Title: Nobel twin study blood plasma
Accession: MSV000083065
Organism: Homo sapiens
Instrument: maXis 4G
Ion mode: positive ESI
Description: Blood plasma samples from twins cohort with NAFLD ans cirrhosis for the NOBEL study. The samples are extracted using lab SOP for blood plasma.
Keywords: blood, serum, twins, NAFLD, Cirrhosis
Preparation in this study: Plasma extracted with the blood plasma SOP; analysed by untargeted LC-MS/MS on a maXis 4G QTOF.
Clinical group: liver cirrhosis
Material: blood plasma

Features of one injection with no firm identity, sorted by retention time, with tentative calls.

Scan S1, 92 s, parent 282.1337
{81.032/69 | 115.064/127 | 117.052/72 | 121.083/97 | 130.055/91 | 131.067/69 | 147.063/72 | 150.077/442 C5H12NO4+ | 151.062/529 | 152.065/132 | 156.085/70 | 157.107/90 | 166.090/90 | 205.057/82 | 218.121/373 | 264.125/999 C14H18NO4+ | 265.126/156 | 282.133/348 C14H20NO5+ precursor}
Interpretation: Best ion formula, uncertain: C14H20NO5+.

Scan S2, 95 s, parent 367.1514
{118.065/311 C8H8N+ | 130.064/167 | 132.079/201 | 142.068/107 | 144.081/211 C10H10N+ | 146.061/589 C9H8NO+ | 156.084/151 | 184.074/90 | 188.072/919 C11H10NO2+ | 189.070/172 C15H9+ | 205.100/186 | 229.097/764 C10H15NO5+• | 230.077/92 | 276.129/147 | 331.123/106 | 349.140/999 C17H21N2O6+ | 350.142/132 | 367.154/482 C17H23N2O7+ precursor}
Interpretation: [M+H]+ of C17H22N2O7; probably 1-beta-D-Glucopyranosyl-L-tryptophan, NC(Cc1cn(C2OC(CO)C(O)C(O)C2O)c2ccccc12)C(=O)O or a near isomer.
Possible structures for C17H22N2O7 [M+H]+ (probability): 1-beta-D-Glucopyranosyl-L-tryptophan, NC(Cc1cn(C2OC(CO)C(O)C(O)C2O)c2ccccc12)C(=O)O, p=0.18; Tryptophan 2-C-mannoside, NC(Cc1c(C2OC(CO)C(O)C(O)C2O)[nH]c2ccccc12)C(=O)O, p=0.11; something else, p=0.71

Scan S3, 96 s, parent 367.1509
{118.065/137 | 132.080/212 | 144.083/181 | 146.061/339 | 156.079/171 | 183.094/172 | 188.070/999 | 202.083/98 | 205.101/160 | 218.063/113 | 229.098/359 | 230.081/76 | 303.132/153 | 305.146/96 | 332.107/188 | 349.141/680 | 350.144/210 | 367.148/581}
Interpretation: Mass differences fit H2O to 349.141. Low-mass fragments fit 118.065 C8H8N+. No formula scored well. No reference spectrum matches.
